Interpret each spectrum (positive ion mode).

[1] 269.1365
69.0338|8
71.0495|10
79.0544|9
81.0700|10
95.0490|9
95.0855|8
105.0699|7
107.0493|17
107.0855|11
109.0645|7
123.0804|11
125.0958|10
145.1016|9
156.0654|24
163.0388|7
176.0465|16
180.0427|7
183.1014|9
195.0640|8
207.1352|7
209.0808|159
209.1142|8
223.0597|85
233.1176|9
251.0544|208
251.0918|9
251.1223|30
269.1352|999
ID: Low-mass fragments fit 123.0804 C8H11O+, 107.0855 C8H11+, 107.0493 C7H7O+. Formula: undetermined. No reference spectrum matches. Retention time: 146 s.

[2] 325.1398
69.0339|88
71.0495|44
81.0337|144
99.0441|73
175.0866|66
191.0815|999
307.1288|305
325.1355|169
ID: [M+H]+ of C15H20N2O6, probably Quinoxalinedione + 2Methyl +, Cc1cc2[nH]c(=O)c(=O)n(CC(O)C(O)C(O)CO)c2cc1C. Likely class: Diazanaphthalenes. Estimated probability 0.84. Retention time: 148 s.
Chance of each structure for C15H20N2O6 [M+H]+: Quinoxalinedione + 2Methyl +, Cc1cc2[nH]c(=O)c(=O)n(CC(O)C(O)C(O)CO)c2cc1C 84% | other 16%
Peak formulas, by exact mass: 69.0339: C4H5O+ | 71.0495: C4H7O+ | 81.0337: C5H5O+ | 99.0441: C5H7O2+ | 175.0866: C10H11N2O+ (C5H10O5 lost) | 191.0815: C10H11N2O2+ (piece *n1c(=O)c(=O)[nH]c2cc(C)c(C)cc21) | 307.1288: C15H19N2O5+ (H2O lost)

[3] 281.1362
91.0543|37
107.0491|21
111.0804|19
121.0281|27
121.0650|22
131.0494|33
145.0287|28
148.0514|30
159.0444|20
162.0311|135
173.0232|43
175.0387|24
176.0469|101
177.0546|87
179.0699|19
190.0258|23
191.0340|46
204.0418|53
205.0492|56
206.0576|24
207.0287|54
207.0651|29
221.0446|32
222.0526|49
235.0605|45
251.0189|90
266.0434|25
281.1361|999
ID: Ion formula probably C13H22NaO5+. The call may need more than this one scan. Retention time: 149 s.

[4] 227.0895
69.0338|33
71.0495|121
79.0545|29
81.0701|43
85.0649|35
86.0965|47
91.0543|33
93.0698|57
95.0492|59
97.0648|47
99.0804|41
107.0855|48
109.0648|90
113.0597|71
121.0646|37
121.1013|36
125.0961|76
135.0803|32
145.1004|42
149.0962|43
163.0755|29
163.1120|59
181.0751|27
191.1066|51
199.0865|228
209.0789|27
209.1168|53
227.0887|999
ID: Losses from the precursor: H2O to 209.0789. Low-mass fragments fit 149.0962 C10H13O+, 135.0803 C9H11O+, 125.0961 C8H13O+, 121.0646 C8H9O+, 113.0597 C6H9O2+, 109.0648 C7H9O+, 107.0855 C8H11+, 99.0804 C6H11O+, 97.0648 C6H9O+, 95.0492 C6H7O+, 93.0698 C7H9+, 91.0543 C7H7+, 85.0649 C5H9O+, 81.0701 C6H9+, 71.0495 C4H7O+, 69.0338 C4H5O+. Formula: undetermined. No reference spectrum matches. Retention time: 150 s.

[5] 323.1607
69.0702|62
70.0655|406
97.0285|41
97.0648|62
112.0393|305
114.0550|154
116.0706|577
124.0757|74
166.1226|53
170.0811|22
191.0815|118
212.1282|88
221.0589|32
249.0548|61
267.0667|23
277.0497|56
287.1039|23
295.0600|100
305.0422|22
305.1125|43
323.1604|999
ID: Composition C16H23N2O5+; not identified further. A better scan would help confirm this. Estimated probability 0.94. Retention time: 151 s.
Peak formulas, by exact mass: 69.0702: C5H9+ | 70.0655: C4H8N+ | 97.0285: C5H5O2+ | 97.0648: C6H9O+ | 112.0393: C5H6NO2+ | 114.0550: C5H8NO2+ | 116.0706: C5H10NO2+ | 124.0757: C7H10NO+ (C9H13NO4 lost) | 166.1226: C10H16NO+ (C6H7NO4 lost) | 191.0815: C10H11N2O2+ (C6H12O3 lost) | 212.1282: C11H18NO3+ (C5H5NO2 lost) | 323.1604: precursor

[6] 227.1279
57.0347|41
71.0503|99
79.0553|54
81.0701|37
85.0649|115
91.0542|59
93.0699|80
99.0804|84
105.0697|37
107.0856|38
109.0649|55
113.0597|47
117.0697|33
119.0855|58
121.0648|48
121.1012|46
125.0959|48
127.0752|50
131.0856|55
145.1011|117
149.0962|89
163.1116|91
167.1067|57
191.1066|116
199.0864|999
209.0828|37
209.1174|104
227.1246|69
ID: Composition C12H19O4+; not identified further. A better scan would help confirm this. Retention time: 153 s.

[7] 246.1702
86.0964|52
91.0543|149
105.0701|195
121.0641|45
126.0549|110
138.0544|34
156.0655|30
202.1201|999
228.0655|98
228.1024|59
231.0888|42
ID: Ion formula probably C12H24NO4+. Estimated probability 0.81. Retention time: 153 s.
Peak formulas, by exact mass: 86.0964: C5H12N+ (C7H12O4 lost) | 91.0543: C7H7+ (C5H17NO4 lost) | 105.0701: C8H9+ (C4H15NO4 lost) | 121.0641: C8H9O+ (C4H15NO3 lost) | 126.0549: C6H8NO2+ (C6H16O2 lost)

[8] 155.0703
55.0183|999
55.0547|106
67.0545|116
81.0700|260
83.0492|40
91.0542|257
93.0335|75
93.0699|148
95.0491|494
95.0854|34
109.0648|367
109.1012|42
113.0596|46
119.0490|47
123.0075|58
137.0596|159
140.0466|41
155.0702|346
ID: Composition C8H11O3+; not identified further. A better scan would help confirm this. Estimated probability 0.97. Retention time: 153 s.
Peak formulas, by exact mass: 55.0183: C3H3O+ (C5H8O2 lost) | 55.0547: C4H7+ (C4H4O3 lost) | 67.0545: C5H7+ (C3H4O3 lost) | 81.0700: C6H9+ (C2H2O3 lost) | 83.0492: C5H7O+ (C3H4O2 lost) | 91.0542: C7H7+ (CH2O2 + H2O lost) | 93.0335: C6H5O+ (C2H6O2 lost) | 93.0699: C7H9+ (CH2O3 lost) | 95.0491: C6H7O+ (C2H4O2 lost) | 109.0648: C7H9O+ (CH2O2 lost) | 113.0596: C6H9O2+ (C2H2O lost) | 119.0490: C8H7O+ (2 H2O lost) | 137.0596: C8H9O2+ (H2O lost) | 155.0702: precursor

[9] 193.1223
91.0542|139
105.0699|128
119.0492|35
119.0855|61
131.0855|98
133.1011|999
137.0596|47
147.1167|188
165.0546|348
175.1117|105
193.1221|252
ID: Tentatively Jasmonic acid, CCC=CCC1C(=O)CCC1CC(=O)O (C12H18O3, [M+H-H2O]+). Estimated probability 0.55. Retention time: 156 s.
Chance of each structure for C12H18O3 [M+H-H2O]+: Jasmonic acid, CCC=CCC1C(=O)CCC1CC(=O)O 55% | other 45%
Peak formulas, by exact mass: 91.0542: C7H7+ (C5H10O2 lost) | 105.0699: C8H9+ (C4H8O2 lost) | 119.0855: C9H11+ (C3H6O2 lost) | 131.0855: C10H11+ (C2H6O2 lost) | 137.0596: C8H9O2+ (C4H8 lost) | 147.1167: C11H15+ (CH2O2 lost) | 175.1117: C12H15O+ (H2O lost) | 193.1221: precursor

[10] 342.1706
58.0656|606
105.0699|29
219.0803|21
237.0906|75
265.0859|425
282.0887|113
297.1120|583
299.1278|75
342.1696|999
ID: Composition C20H24NO4+; not identified further. Likely class: Aporphines. Estimated probability 1.00. Retention time: 157 s.
Chance of each structure for C20H23NO4 [M+H]+: Magnoflorine, COc1cc2c3c(c1[O-])-c1c(ccc(OC)c1O)CC3[N+](C)(C)CC2 30% | other 70%
Peak formulas, by exact mass: 58.0656: C3H8N+ | 105.0699: C8H9+ | 237.0906: C16H13O2+ (C4H11NO2 lost) | 265.0859: C17H13O3+ (C3H11NO lost) | 282.0887: C17H14O4+• | 297.1120: C18H17O4+ (C2H7N lost) | 299.1278: C18H19O4+ (C2H5N lost) | 342.1696: precursor

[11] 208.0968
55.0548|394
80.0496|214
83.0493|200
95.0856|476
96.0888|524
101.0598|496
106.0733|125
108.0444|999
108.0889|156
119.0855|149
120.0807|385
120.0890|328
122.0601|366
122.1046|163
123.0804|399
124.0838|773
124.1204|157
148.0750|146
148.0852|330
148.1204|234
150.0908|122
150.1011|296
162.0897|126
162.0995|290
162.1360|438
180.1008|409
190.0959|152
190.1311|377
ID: Likely formula C11H13NO3 ([M+H]+, ion C11H14NO3+). Retention time: 158 s.

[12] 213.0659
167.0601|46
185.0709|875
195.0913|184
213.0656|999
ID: Likely formula C12H8N2O2 ([M+H]+, ion C12H9N2O2+). Estimated probability 0.78. Retention time: 159 s.
Peak formulas, by exact mass: 167.0601: C11H7N2+ (CH2O2 lost) | 185.0709: C11H9N2O+ (CO lost) | 213.0656: precursor

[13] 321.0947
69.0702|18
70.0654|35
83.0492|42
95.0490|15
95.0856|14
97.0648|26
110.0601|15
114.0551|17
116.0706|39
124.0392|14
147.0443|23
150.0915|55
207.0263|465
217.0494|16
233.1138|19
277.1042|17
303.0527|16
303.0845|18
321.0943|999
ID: Ion formula probably C14H18NaO7+. Another ion of the same compound would help confirm this. Estimated probability 0.87. Retention time: 161 s.
Peak formulas, by exact mass: 83.0492: C5H7O+ | 97.0648: C6H9O+ | 147.0443: C9H7O2+ (C5H11NaO5 lost) | 207.0263: C8H8NaO5+ (C6H10O2 lost) | 321.0943: precursor

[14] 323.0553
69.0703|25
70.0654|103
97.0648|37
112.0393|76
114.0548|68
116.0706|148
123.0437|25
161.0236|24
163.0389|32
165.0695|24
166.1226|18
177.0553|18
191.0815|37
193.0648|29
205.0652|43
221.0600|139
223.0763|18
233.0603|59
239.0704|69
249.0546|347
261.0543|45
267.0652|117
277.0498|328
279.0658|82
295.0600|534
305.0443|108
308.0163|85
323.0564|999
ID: Losses from the precursor: H2O to 305.0443, CO to 295.0600, CH2O2 to 277.0498, C2H2O3 to 249.0546. Low-mass fragments fit 116.0706 C5H10NO2+, 114.0548 C5H8NO2+, 112.0393 C5H6NO2+, 97.0648 C6H9O+, 70.0654 C4H8N+. Formula: undetermined. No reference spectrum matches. Retention time: 163 s.

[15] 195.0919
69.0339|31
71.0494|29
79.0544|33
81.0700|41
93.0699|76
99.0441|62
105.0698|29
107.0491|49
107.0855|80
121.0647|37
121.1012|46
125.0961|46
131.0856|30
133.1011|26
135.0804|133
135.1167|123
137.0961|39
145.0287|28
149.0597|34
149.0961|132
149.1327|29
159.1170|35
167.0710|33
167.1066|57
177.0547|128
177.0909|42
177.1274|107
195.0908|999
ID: Low-mass fragments fit 159.1170 C12H15+, 131.0856 C10H11+, 107.0855 C8H11+, 105.0698 C8H9+, 93.0699 C7H9+, 81.0700 C6H9+, 79.0544 C6H7+. Formula: undetermined. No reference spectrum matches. Retention time: 163 s.

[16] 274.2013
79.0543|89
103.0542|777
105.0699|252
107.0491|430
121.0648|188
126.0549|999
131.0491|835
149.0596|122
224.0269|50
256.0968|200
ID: Ion formula probably C14H28NO4+. Estimated probability 0.70. Retention time: 165 s.
Peak formulas, by exact mass: 79.0543: C6H7+ (C8H21NO4 lost) | 103.0542: C8H7+ (C6H21NO4 lost) | 105.0699: C8H9+ (C6H19NO4 lost) | 107.0491: C7H7O+ (C7H21NO3 lost) | 121.0648: C8H9O+ (C6H19NO3 lost) | 126.0549: C6H8NO2+ (C8H20O2 lost) | 131.0491: C9H7O+ (C5H21NO3 lost) | 149.0596: C9H9O2+ (C5H19NO2 lost)

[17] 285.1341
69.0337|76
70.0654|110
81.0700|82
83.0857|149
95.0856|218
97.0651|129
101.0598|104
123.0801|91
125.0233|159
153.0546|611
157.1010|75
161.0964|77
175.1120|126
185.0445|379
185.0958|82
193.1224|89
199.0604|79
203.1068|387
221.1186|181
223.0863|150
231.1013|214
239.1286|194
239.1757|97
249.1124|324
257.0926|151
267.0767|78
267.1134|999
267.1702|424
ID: Losses from the precursor: 2 H2O to 249.1124, CH2O2 to 239.1286, 3 H2O to 231.1013, CH2O2 + H2O to 221.1186. Low-mass fragments fit 157.1010 C12H13+, 153.0546 C8H9O3+, 125.0233 C6H5O3+, 123.0801 C8H11O+, 101.0598 C5H9O2+, 97.0651 C6H9O+, 95.0856 C7H11+, 83.0857 C6H11+, 81.0700 C6H9+, 70.0654 C4H8N+, 69.0337 C4H5O+. Formula: undetermined. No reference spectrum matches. Retention time: 165 s.

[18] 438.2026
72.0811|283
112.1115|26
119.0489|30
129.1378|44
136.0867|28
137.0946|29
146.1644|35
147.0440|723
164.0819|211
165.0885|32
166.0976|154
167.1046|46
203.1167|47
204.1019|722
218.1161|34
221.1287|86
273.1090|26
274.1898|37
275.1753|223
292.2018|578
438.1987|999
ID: Low-mass fragments fit 166.0976 C8H12N3O+, 72.0811 C4H10N+. Formula: undetermined. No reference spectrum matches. Retention time: 167 s.

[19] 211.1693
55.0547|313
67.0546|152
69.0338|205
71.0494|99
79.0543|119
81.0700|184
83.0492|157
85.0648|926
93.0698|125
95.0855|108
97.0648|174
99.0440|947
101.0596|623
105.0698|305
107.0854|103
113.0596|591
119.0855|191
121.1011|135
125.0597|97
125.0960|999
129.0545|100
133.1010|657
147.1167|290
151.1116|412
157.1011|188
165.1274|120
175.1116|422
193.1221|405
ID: Likely formula C13H22O2 ([M+H]+, ion C13H23O2+). Estimated probability 0.85. Retention time: 171 s.
Peak formulas, by exact mass: 55.0547: C4H7+ (C9H16O2 lost) | 67.0546: C5H7+ (C8H16O2 lost) | 69.0338: C4H5O+ (C9H18O lost) | 71.0494: C4H7O+ (C9H16O lost) | 79.0543: C6H7+ (C7H16O2 lost) | 81.0700: C6H9+ (C7H14O2 lost) | 83.0492: C5H7O+ (C8H16O lost) | 85.0648: C5H9O+ (C8H14O lost) | 93.0698: C7H9+ (C6H14O2 lost) | 95.0855: C7H11+ (C6H12O2 lost) | 97.0648: C6H9O+ (C7H14O lost) | 99.0440: C5H7O2+ (C8H16 lost) | 101.0596: C5H9O2+ (C8H14 lost) | 105.0698: C8H9+ (C5H14O2 lost) | 107.0854: C8H11+ (C5H12O2 lost) | 113.0596: C6H9O2+ (C7H14 lost) | 125.0597: C7H9O2+ (C6H14 lost) | 125.0960: C8H13O+ (C5H10O lost) | 147.1167: C11H15+ (C2H8O2 lost) | 151.1116: C10H15O+ (C3H8O lost) | 165.1274: C11H17O+ (C2H6O lost)

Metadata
Source given for the study: environmental samples
Instrument: Q Exactive
Method: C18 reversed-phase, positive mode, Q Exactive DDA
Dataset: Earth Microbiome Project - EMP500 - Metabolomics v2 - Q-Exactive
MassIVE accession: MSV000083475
